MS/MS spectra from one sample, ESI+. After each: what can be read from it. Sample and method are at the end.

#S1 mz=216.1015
large (> 50 %): 77.0405 91.0554 [C7H7+] 103.0554 [C8H7+] 121.0654 [C8H9O+ (loss of C5H5NO)]. medium (15–50 %): 93.0711 [C7H9+] 96.0458. small (≤ 15 %): 50.0190 51.0270 53.0424 65.0409 94.0417 102.0479 216.1020 [C13H14NO2+ precursor].
ID: Ion formula C13H14NO2+; adduct and structure open. It comes off at 139 s.

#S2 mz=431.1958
large (> 50 %): 121.0653 [C8H9O+] 216.1025 [C13H14NO2+]. small (≤ 15 %): 93.0709 96.0451 [C5H6NO+] 103.0556 144.1021 [C7H14NO2+] 257.1839 413.1852.
ID: Best ion formula, uncertain: C26H27N2O4+. It comes off at 139 s.

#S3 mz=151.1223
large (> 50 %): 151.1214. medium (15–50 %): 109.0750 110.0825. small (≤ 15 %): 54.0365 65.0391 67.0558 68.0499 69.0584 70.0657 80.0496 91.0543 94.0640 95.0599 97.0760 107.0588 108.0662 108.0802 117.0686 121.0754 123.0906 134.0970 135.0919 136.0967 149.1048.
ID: Mass differences fit NH3 to 134.0970, C2H4 to 123.0906, C3H6 to 109.0750, C4H8 to 95.0599. Small ions: 134.0970 C9H12N+, 97.0760 C5H9N2+, 70.0657 C4H8N+, 68.0499 C4H6N+, 65.0391 C5H5+. Formula: undetermined. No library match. It comes off at 140 s.

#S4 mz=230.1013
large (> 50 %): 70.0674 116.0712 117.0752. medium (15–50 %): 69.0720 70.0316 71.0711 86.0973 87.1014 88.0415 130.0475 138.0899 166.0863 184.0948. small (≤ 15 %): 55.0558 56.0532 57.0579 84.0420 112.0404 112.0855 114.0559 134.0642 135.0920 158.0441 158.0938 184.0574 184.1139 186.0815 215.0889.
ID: Ion C10H16NO5+, likely [M+H]+ of C10H15NO5; structure open. It comes off at 140 s.

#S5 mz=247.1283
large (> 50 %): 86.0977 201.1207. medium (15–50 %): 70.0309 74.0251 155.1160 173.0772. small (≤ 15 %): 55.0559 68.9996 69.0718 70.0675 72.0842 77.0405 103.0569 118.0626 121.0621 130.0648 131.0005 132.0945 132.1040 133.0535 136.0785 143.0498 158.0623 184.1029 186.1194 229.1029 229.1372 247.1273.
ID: Ion C10H19N2O5+, likely [M+H]+ of C10H18N2O5; structure open. It comes off at 140 s.

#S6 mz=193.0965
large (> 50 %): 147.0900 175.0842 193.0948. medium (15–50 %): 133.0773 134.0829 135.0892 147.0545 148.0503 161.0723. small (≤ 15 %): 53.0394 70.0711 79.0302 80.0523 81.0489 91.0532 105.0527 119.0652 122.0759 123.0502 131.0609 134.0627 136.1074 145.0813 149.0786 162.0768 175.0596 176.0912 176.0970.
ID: Mass differences fit C2H6O to 147.0545. Small ions: 53.0394 C4H5+. Formula: undetermined. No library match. It comes off at 141 s.

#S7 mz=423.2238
large (> 50 %): 136.0760 [C8H10NO+] 249.1637. medium (15–50 %): 130.0497 [C5H8NO3+] 147.0750 260.1568 423.2270 [C20H31N4O6+ precursor]. small (≤ 15 %): 70.0665 84.0451 [C4H6NO+] 86.0967 [C5H12N+] 91.0541 [C7H7+] 101.0725 119.0500 [C8H7O+] 195.1093 [C5H15N4O4+] 204.1339 [C8H18N3O3+] 211.1077 [C10H15N2O3+] 215.1212 229.1225 [C15H17O2+] 229.1544 243.1273 247.0639 248.1076 [C17H14NO+] 261.1295 277.1569 333.1893 387.1769 405.0812 405.1427 405.1723.
ID: [M+H]+ of C20H30N4O6; a weak lead is Tyr-Leu-Gln, CC(C)CC(NC(=O)C(N)Cc1ccc(O)cc1)C(=O)NC(CCC(N)=O)C(=O)O or something close to it. Class: Polypeptides. It comes off at 141 s.
Ranked candidates for C20H30N4O6 [M+H]+: 0.17 Tyr-Leu-Gln, CC(C)CC(NC(=O)C(N)Cc1ccc(O)cc1)C(=O)NC(CCC(N)=O)C(=O)O; 0.83 not listed

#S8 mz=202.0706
large (> 50 %): 84.0434 [C4H6NO+]. medium (15–50 %): 56.0516 86.0970 [C5H12N+] 159.0702 172.0812. small (≤ 15 %): 60.0447 [C2H6NO+] 70.0697 72.0453 [C3H6NO+] 77.0406 82.0649 85.0399 86.0610 [C4H8NO+] 87.0956 88.0742 99.0582 110.0819 111.0461 128.0450 128.0615 129.1124 130.0506 [C5H8NO3+ (loss of C3H4O2)] 146.0561 154.1023 156.0807 156.1028 156.1274 184.0939 184.1121.
ID: Best ion formula, uncertain: C8H12NO5+. It comes off at 142 s.

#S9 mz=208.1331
large (> 50 %): 107.0740 122.0965 [C8H12N+ (loss of C4H6O2)] 208.1333 [C12H18NO2+ precursor]. medium (15–50 %): 87.0454 [C4H7O2+] 89.0401 106.0657 [C7H8N+] 116.0516 144.0446. small (≤ 15 %): 69.0353 77.0381 [C6H5+] 79.0377 79.0444 91.0542 [C7H7+] 115.0543 [C9H7+ (loss of C3H11NO2)] 128.0514 134.0629 147.0676 147.0933 149.0544 162.0582 164.0755 172.0408 180.0780 180.1212 190.0774 190.0884 190.1123 190.1462.
ID: Best ion formula, uncertain: C12H18NO2+. A better scan would help confirm this. It comes off at 142 s.

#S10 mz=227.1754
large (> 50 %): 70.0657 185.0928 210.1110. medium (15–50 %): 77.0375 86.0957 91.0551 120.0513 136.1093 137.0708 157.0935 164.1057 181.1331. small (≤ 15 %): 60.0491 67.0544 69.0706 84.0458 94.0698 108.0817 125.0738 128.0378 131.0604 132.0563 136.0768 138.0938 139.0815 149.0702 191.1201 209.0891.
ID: Best ion formula, uncertain: C12H23N2O2+. The call may need more than this one scan. Much of the strong signal is not assigned to this ion. It comes off at 142 s.

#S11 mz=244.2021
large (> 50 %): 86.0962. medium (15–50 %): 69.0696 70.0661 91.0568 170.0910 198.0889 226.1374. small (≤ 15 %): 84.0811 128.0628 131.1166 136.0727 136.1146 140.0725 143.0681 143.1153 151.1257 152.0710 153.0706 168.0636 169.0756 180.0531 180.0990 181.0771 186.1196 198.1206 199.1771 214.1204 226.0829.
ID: Small ions: 86.0962 C5H12N+, 84.0811 C5H10N+, 70.0661 C4H8N+, 69.0696 C5H9+. Possible markers: 86.0962 (leucine or isoleucine immonium), 70.0661 (proline immonium). Formula: undetermined. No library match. It comes off at 142 s.

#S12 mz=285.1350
large (> 50 %): 110.0719 [C5H8N3+] 212.1178 [C13H14N3+ (loss of C2H3NO2)] 285.1350 [C15H17N4O2+ precursor]. medium (15–50 %): 82.0539 83.0623 93.0456 [C5H5N2+] 120.0818 [C8H10N+] 166.0608 [C7H8N3O2+] 257.1376 268.1118. small (≤ 15 %): 56.0526 77.0399 81.0458 [C4H5N2+] 91.0536 [C7H7+] 93.0692 95.0625 103.0544 [C8H7+] 109.0629 120.0594 130.0642 [C9H8N+] 138.0662 142.1247 175.0925 183.0905 187.0891 224.1198 [C14H14N3+ (loss of CH3NO2)] 240.1089 267.1275.
ID: [M+H]+ of C15H16N4O2; a weak lead is CYCLO(-HIS-PHE), O=C1NC(Cc2cnc[nH]2)C(=O)NC1Cc1ccccc1 or something close to it. It comes off at 142 s.
Ranked candidates: 0.70 CYCLO(-HIS-PHE), O=C1NC(Cc2cnc[nH]2)C(=O)NC1Cc1ccccc1 as [M+H]+; 0.09 Phe-his, NC(Cc1ccccc1)C(=O)NC(Cc1cnc[nH]1)C(=O)O as [M+H-H2O]+; 0.21 not listed

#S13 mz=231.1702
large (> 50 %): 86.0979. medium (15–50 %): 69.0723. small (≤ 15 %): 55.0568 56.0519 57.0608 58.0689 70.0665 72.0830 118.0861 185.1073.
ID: Best ion formula, uncertain: C11H23N2O3+. Another ion of the same compound would help confirm this. It comes off at 143 s.

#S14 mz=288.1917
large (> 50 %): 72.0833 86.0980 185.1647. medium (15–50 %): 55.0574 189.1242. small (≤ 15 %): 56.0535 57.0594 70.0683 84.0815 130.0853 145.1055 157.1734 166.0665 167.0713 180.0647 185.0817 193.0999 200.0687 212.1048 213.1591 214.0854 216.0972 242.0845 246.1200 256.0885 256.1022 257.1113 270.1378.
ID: Mass differences fit C2H5NO2 to 213.1591. Small ions: 84.0815 C5H10N+. Formula: undetermined. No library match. It comes off at 144 s.

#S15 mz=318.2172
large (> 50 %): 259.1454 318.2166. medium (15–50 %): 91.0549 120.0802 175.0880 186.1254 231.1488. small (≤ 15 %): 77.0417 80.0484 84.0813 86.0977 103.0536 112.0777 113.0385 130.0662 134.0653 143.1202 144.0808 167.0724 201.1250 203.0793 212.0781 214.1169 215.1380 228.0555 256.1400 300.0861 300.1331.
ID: Mass differences fit C3H9N to 259.1454. Small ions: 144.0808 C10H10N+, 130.0662 C9H8N+, 113.0385 C9H5+, 91.0549 C7H7+, 86.0977 C5H12N+, 84.0813 C5H10N+. Possible markers: 130.0662 (indole methylene), 91.0549 (benzyl or tropylium). Tentative formulas, best first: C18H28N3O2+, score 0.38. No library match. It comes off at 144 s.

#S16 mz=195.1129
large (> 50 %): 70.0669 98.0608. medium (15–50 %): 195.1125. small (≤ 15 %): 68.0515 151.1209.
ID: Ion formula C10H15N2O2+; adduct and structure open. A better scan would help confirm this. It comes off at 144 s.

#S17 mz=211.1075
large (> 50 %): 70.0660 [C4H8N+] 120.0809 [C8H10N+ (loss of C2H5NO3)]. medium (15–50 %): 147.0934. small (≤ 15 %): 55.0552 [C4H7+] 56.0531 68.0506 [C4H6N+] 72.0819 [C4H10N+] 77.0408 80.0502 [C5H6N+] 84.0447 [C4H6NO+] 91.0552 [C7H7+] 92.0521 93.0687 [C7H9+] 103.0550 [C8H7+] 116.0705 [C5H10NO2+ (loss of C5H5NO)] 117.0587 118.0640 [C8H8N+ (loss of C2H7NO3)] 119.0716 130.0637 137.0731 138.0911 [C8H12NO+ (loss of C2H3NO2)] 148.0765 [C9H10NO+ (loss of CH5NO2)] 149.0717 [C8H9N2O+ (loss of C2H6O2)] 155.1184 [C8H15N2O+ (loss of C2O2)] 167.0701 [C9H11O3+ (loss of CH4N2)] 179.0778 183.1099 193.1036.
ID: Best ion formula, uncertain: C10H15N2O3+. Possibly formed in the source. It comes off at 144 s.

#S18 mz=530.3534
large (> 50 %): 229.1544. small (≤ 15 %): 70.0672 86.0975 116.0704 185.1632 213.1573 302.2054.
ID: Small ions: 116.0704 C5H10NO2+, 86.0975 C5H12N+. Formula: undetermined. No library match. It comes off at 145 s.

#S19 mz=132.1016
large (> 50 %): 86.0971 [C5H12N+ (loss of CH2O2)]. medium (15–50 %): 69.0730 72.9402. small (≤ 15 %): 53.0045 55.0246 55.0560 55.9341 56.0514 57.0617 58.0655 [C3H8N+ (loss of C3H6O2)] 59.0537 90.9027.
ID: [M+H]+ of C6H13NO2; a weak lead is Isoleucine, CCC(C)C(N)C(=O)O or something close to it. A better scan would help confirm this. It comes off at 146 s.
Ranked candidates for C6H13NO2 [M+H]+: 0.62 Isoleucine, CCC(C)C(N)C(=O)O; 0.06 Leucine, CC(C)CC(N)C(=O)O; 0.32 not listed

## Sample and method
Source given for the study: vinegar
Instrument: Agilent 5977B,  TripleTOF5600
Material: commercial vinegar
Project: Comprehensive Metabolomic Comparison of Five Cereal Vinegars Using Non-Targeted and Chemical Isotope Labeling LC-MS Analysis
Tags: GC-MS, LC-MS
Accession: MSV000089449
